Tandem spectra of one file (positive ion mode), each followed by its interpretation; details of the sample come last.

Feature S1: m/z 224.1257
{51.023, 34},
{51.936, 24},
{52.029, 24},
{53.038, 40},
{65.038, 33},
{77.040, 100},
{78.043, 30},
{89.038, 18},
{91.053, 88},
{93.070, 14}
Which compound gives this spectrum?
Ion formula C12H18NO3+; adduct and structure open. tR 7 s.
Annotated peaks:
- 93.070: C7H9+
- 91.053: C7H7+
- 89.038: C7H5+
- 65.038: C5H5+
- 53.038: C4H5+
- 51.023: C4H3+

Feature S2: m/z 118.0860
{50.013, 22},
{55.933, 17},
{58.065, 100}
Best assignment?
Best ion formula, uncertain: C5H12NO2+. Likely class: Carboxylic acids and derivatives. tR 10 s.
Annotated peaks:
- 58.065: C3H8N+ (C2H4O2 lost)

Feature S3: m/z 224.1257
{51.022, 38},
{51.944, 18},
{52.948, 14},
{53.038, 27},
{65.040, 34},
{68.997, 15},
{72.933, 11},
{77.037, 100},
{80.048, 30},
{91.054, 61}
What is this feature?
Ion formula C12H18NO3+; adduct and structure open. A better scan would help confirm this. tR 12 s.
Annotated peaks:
- 91.054: C7H7+
- 80.048: C5H6N+
- 77.037: C6H5+
- 68.997: C3HO2+
- 65.040: C5H5+
- 53.038: C4H5+
- 51.022: C4H3+

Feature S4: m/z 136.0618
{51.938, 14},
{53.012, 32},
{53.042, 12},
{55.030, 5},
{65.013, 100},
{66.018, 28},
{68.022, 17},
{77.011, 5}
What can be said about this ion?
Ion formula C5H6N5+; adduct and structure open. A better scan would help confirm this. tR 28 s.
Annotated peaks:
- 65.013: C3HN2+ (C2H5N3 lost)
- 55.030: C2H3N2+ (C3H3N3 lost)
- 53.012: C2HN2+ (C3H5N3 lost)

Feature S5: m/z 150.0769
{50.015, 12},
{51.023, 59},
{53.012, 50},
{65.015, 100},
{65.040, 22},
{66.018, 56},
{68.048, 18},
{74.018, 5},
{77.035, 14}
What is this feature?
Likely formula C6H7N5 ([M+H]+, ion C6H8N5+). tR 31 s.
Annotated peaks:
- 68.048: C4H6N+ (C2H2N4 lost)
- 65.015: C3HN2+ (C3H7N3 lost)
- 53.012: C2HN2+ (C4H7N3 lost)

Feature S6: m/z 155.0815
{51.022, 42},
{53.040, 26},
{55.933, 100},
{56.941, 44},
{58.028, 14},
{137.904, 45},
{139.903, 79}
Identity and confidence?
Best ion formula, uncertain: C7H11N2O2+. Much of the strong signal is not assigned to this ion. tR 33 s.

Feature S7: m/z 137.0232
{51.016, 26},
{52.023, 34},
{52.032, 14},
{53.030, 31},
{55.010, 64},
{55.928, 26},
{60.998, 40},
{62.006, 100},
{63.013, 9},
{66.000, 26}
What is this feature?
Ion formula C7H5O3+; adduct and structure open. A better scan would help confirm this. Much of the strong signal is not assigned to this ion. tR 35 s.

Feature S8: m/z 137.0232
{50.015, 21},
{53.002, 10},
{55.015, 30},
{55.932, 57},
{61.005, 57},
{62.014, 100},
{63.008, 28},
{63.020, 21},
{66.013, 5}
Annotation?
Ion formula C7H5O3+; adduct and structure open. A better scan would help confirm this. Much of the strong signal is not assigned to this ion. tR 36 s.

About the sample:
Organism or sample type: Antarctic bacteria
Instrument: Agilent QTOF
Treatment: lipopolysaccharide (LPS)
Medium: CGA
Dataset: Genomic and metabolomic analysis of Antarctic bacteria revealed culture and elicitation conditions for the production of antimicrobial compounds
